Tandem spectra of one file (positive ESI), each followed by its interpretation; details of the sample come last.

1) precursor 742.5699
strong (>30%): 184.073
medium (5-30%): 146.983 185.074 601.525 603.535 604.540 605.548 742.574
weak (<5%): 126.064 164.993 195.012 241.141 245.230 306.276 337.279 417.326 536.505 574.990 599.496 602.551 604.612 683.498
Likely formula C42H80NO7P ([M+H]+, ion C42H81NO7P+). This scan alone may not settle the call. RT 8.1 min.
Assigned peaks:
- m/z 146.983 C4H4O4P+
- m/z 184.073 C5H15NO4P+
- m/z 602.551 C39H72NO3+
- m/z 603.535 C39H71O4+
- m/z 604.540 C35H75NO4P+
- m/z 605.548 C39H73O4+
- m/z 683.498 C39H72O7P+ loss of C3H9N
- m/z 742.574 C42H81NO7P+ precursor

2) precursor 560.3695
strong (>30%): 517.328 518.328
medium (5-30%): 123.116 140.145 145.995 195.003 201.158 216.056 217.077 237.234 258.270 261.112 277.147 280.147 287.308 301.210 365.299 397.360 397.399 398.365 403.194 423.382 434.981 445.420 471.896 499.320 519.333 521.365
Tentative composition C27H56NNaO7P+. This scan alone may not settle the call. RT 8.2 min.

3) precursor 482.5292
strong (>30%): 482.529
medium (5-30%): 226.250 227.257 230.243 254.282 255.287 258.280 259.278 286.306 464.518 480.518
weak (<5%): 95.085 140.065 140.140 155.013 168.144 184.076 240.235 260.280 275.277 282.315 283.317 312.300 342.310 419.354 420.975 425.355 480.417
Mass differences fit H2O to 464.518. By mass alone: 95.085 C7H11+. RT 8.4 min.

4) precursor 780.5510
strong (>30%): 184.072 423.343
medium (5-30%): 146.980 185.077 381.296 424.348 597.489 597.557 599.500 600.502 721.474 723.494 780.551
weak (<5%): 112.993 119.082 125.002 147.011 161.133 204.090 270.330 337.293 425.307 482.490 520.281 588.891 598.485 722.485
Probably PC 36:5, C44H78NO8P, as [M+H]+. RT 8.4 min.

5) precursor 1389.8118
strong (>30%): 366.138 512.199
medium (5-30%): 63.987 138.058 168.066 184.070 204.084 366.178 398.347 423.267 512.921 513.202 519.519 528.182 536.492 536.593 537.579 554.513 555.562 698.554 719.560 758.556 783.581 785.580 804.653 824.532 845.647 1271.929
Tentative composition C66H121N2O28+. RT 8.4 min.
Assigned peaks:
- m/z 168.066 C8H10NO3+
- m/z 366.138 C14H24NO10+
- m/z 512.921 C8H5N2O24+
Possible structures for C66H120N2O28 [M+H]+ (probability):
- GalGb4Cer d18:1/16:0, CCCCCCCCCCCCCC=CC(O)C(COC1OC(CO)C(OC2OC(CO)C(OC3OC(CO)C(O)C(OC4OC(CO)C(O)C(OC5OC(CO)C(O)C(O)C5O)C4NC(C)=O)C3O)C(O)C2O)C(O)C1O)NC(=O)CCCCCCCCCCCCCCC (14%)
- Fuc-GA1 t18:0/16:1, CCCCCCCCCC=CCCCCC(=O)NC(COC1OC(CO)C(OC2OC(CO)C(OC3OC(CO)C(O)C(OC4OC(CO)C(O)C(O)C4OC4OC(C)C(O)C(O)C4O)C3NC(C)=O)C(O)C2O)C(O)C1O)C(O)C(O)CCCCCCCCCCCCCC (13%)
- NOR1 d18:1/16:0, CCCCCCCCCCCCCC=CC(O)C(COC1OC(CO)C(OC2OC(CO)C(OC3OC(CO)C(O)C(OC4OC(CO)C(OC5OC(CO)C(O)C(O)C5O)C(O)C4NC(C)=O)C3O)C(O)C2O)C(O)C1O)NC(=O)CCCCCCCCCCCCCCC (5%)
- CCCCCCCCCCCCCC=CC(O)C(COC1OC(CO)C(OC2OC(CO)C(O)C(OC3OC(CO)C(OC4OC(CO)C(O)C(OC5OC(CO)C(O)C(O)C5O)C4O)C(O)C3NC(C)=O)C2O)C(O)C1O)NC(=O)CCCCCCCCCCCCCCC (4%)
- other (64%)

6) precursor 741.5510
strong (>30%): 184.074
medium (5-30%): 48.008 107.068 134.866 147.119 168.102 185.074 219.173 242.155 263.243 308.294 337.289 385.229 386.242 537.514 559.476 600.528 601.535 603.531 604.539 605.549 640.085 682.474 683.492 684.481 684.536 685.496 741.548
Mass differences fit C3H9N to 682.474, C2H8NO4P to 600.528. RT 8.4 min.

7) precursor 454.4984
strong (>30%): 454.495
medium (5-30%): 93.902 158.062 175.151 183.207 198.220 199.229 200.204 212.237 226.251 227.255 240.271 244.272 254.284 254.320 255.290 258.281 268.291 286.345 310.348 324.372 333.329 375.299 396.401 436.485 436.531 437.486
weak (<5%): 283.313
Tentative composition C30H64NO+. RT 8.5 min.

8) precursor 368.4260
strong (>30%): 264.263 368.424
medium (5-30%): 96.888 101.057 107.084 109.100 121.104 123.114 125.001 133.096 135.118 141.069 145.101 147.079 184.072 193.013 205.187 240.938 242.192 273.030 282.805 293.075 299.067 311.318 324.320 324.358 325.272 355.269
By mass alone: 145.101 C11H13+, 141.069 C11H9+, 133.096 C5H13N2O2+, 109.100 C8H13+. RT 8.6 min.

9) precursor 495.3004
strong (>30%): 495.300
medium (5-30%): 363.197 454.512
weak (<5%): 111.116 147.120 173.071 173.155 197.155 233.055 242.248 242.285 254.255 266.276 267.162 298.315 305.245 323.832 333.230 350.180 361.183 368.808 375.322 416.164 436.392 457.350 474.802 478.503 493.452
The ion is C29H45NaO3P+. Another ion of the same compound would help confirm this. RT 8.9 min.

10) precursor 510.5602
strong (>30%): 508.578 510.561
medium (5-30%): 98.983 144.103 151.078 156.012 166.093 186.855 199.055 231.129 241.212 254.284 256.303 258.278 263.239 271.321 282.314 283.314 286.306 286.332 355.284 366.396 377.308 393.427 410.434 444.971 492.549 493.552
Tentative composition C34H72NO+. This scan alone may not settle the call. RT 9.0 min.

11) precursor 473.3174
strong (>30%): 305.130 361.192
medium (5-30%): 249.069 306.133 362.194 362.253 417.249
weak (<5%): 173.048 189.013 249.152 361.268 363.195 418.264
Tentative composition C31H41N2O2+. Another ion of the same compound would help confirm this. RT 9.0 min.
Assigned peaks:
- m/z 305.130 C19H17N2O2+
- m/z 361.192 C23H25N2O2+

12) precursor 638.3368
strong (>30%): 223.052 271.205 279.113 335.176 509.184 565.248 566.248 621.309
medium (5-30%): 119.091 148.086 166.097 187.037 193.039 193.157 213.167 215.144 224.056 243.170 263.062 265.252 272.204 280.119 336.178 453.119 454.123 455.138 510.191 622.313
Tentative composition C33H54NO7P2+. RT 9.0 min.
Assigned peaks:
- m/z 193.039 C3H15O5P2+
- m/z 223.052 C11H12O3P+
- m/z 265.252 C18H33O+
- m/z 271.205 C19H27O+
- m/z 453.119 C21H27O7P2+
- m/z 455.138 C21H29O7P2+
- m/z 509.184 C25H35O7P2+
- m/z 510.191 C25H36O7P2+•
- m/z 565.248 C29H43O7P2+ loss of C4H11N
- m/z 621.309 C33H51O7P2+ loss of NH3

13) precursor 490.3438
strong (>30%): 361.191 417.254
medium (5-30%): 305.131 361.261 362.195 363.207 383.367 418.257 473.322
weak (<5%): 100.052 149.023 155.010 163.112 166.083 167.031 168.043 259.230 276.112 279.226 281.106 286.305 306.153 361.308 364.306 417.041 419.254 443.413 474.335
Tentative composition C29H49NO3P+. RT 9.0 min.
Assigned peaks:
- m/z 305.131 C17H22O3P+
- m/z 361.191 C21H30O3P+
- m/z 363.207 C21H32O3P+
- m/z 383.367 C28H47+
- m/z 417.254 C25H38O3P+ loss of C4H11N
Possible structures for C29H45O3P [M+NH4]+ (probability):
- CC(C)(C)c1ccc(OP(C)(=O)Oc2ccc(C(C)(C)C)cc2C(C)(C)C)c(C(C)(C)C)c1 (24%)
- bis(2,4-ditert-butylphenyl) methyl phosphite, COP(Oc1ccc(C(C)(C)C)cc1C(C)(C)C)Oc1ccc(C(C)(C)C)cc1C(C)(C)C (7%)
- other (69%)

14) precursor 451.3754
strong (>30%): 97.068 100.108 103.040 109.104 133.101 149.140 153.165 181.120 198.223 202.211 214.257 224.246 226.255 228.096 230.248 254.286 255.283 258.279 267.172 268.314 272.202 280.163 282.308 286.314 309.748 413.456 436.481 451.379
By mass alone: 153.165 C11H21+, 149.140 C5H17N4O+, 133.101 C10H13+. RT 9.1 min.

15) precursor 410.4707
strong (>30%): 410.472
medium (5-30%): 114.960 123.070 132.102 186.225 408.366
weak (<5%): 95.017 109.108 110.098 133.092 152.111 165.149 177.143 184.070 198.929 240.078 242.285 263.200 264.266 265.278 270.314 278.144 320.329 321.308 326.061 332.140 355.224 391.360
Tentative composition C28H60N+. This scan alone may not settle the call. RT 9.1 min.

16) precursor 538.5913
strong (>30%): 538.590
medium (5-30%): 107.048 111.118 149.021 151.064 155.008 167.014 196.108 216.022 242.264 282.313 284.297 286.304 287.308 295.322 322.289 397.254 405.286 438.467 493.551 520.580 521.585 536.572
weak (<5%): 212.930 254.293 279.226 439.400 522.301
Tentative composition C36H76NO+. This scan alone may not settle the call. RT 9.2 min.

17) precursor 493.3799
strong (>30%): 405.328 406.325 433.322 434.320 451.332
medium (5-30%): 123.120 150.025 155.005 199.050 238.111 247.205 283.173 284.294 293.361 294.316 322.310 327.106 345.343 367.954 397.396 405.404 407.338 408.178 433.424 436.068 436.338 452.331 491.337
Mass differences fit C3H6 to 451.332. Formula candidates: C32H49N2O2+ (57% of fragment height). RT 9.4 min.

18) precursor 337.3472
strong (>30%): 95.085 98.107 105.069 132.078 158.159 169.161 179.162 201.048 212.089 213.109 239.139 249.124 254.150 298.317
Tentative composition C23H45O+. Another ion of the same compound would help confirm this. Much of the strong signal is not assigned to this ion. RT 9.4 min.

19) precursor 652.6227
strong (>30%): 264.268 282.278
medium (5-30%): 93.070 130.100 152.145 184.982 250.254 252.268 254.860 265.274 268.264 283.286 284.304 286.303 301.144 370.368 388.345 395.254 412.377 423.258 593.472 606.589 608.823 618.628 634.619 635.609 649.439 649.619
Likely formula C41H81NO4 ([M+H]+, ion C41H82NO4+). RT 9.5 min.
Assigned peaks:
- m/z 93.070 C7H9+
- m/z 250.254 C17H32N+
- m/z 252.268 C17H34N+
- m/z 264.268 C18H34N+
- m/z 268.264 C17H34NO+
- m/z 282.278 C18H36NO+
- m/z 370.368 C23H48NO2+
- m/z 412.377 C25H50NO3+

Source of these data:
Source given for the study: Pseudomonas aeruginosa group
Mass spectrometer: maXis
Study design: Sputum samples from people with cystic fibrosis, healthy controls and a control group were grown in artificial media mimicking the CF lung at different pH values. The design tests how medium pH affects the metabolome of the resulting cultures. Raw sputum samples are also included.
This injection: health: cystic fibrosis; setting: pH 8; material: sputum culture in artificial CF medium
Data set: WinCF pH Experiments
Repository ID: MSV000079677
